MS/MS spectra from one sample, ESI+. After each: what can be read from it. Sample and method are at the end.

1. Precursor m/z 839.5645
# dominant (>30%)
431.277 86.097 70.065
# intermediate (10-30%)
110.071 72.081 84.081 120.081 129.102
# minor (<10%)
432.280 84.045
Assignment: Fragments with one fitting formula: 129.102 C6H13N2O+, 120.081 C8H10N+, 110.071 C5H8N3+, 86.097 C5H12N+, 84.081 C5H10N+, 84.045 C4H6NO+, 72.081 C4H10N+, 70.065 C4H8N+. Formula: undetermined. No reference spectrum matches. Retention 5.0 min.

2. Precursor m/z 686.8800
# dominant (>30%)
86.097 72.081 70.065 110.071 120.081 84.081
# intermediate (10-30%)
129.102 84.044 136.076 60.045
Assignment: Fragments with one fitting formula: 136.076 C8H10NO+, 129.102 C6H13N2O+, 120.081 C8H10N+, 110.071 C5H8N3+, 86.097 C5H12N+, 84.081 C5H10N+, 84.044 C4H6NO+, 72.081 C4H10N+, 70.065 C4H8N+, 60.045 C2H6NO+. Formula: undetermined. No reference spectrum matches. Retention 5.1 min.

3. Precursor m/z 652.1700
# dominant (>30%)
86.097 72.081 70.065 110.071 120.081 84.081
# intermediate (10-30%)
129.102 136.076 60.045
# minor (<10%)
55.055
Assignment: Fragments with one fitting formula: 136.076 C8H10NO+, 129.102 C6H13N2O+, 120.081 C8H10N+, 110.071 C5H8N3+, 86.097 C5H12N+, 84.081 C5H10N+, 72.081 C4H10N+, 70.065 C4H8N+, 60.045 C2H6NO+. Formula: undetermined. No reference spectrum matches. Retention 5.4 min.

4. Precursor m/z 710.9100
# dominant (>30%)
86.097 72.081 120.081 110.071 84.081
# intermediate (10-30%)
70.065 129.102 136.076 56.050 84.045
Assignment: Fragments with one fitting formula: 136.076 C8H10NO+, 129.102 C6H13N2O+, 120.081 C8H10N+, 110.071 C5H8N3+, 86.097 C5H12N+, 84.081 C5H10N+, 84.045 C4H6NO+, 72.081 C4H10N+, 70.065 C4H8N+, 56.050 C3H6N+. Formula: undetermined. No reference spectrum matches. Retention 5.3 min.

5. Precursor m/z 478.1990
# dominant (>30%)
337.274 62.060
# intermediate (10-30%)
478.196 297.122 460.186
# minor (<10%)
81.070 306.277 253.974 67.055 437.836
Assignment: Fragments with one fitting formula: 81.070 C6H9+, 62.060 C2H8NO+. Formula: undetermined. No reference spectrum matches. Retention 5.2 min.

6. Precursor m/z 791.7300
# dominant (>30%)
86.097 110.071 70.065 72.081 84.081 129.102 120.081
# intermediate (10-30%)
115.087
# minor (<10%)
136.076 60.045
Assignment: Fragments with one fitting formula: 136.076 C8H10NO+, 129.102 C6H13N2O+, 120.081 C8H10N+, 115.087 C5H11N2O+, 110.071 C5H8N3+, 86.097 C5H12N+, 84.081 C5H10N+, 72.081 C4H10N+, 70.065 C4H8N+, 60.045 C2H6NO+. Formula: undetermined. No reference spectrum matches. Retention 5.2 min.

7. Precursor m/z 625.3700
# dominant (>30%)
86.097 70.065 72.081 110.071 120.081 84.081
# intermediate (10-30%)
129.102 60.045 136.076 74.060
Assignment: Fragments with one fitting formula: 136.076 C8H10NO+, 129.102 C6H13N2O+, 120.081 C8H10N+, 110.071 C5H8N3+, 86.097 C5H12N+, 84.081 C5H10N+, 74.060 C3H8NO+, 72.081 C4H10N+, 70.065 C4H8N+, 60.045 C2H6NO+. Formula: undetermined. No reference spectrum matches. Retention 5.1 min.

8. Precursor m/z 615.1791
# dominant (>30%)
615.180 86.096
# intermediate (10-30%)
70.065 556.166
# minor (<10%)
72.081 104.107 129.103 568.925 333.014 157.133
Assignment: Fragments with one fitting formula: 157.133 C8H17N2O+, 129.103 C6H13N2O+, 104.107 C5H14NO+, 86.096 C5H12N+, 72.081 C4H10N+, 70.065 C4H8N+. Formula: undetermined. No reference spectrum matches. Retention 5.0 min.

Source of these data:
Source: Mus musculus
Instrument: Q Exactive
Study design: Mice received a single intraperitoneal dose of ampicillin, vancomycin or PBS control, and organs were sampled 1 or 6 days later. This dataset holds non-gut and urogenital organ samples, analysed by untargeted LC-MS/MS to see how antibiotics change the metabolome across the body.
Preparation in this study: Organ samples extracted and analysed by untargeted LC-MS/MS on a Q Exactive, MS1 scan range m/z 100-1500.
Sample metadata: sex: female
Dataset: ABX 3D Mouse Plates 22-28
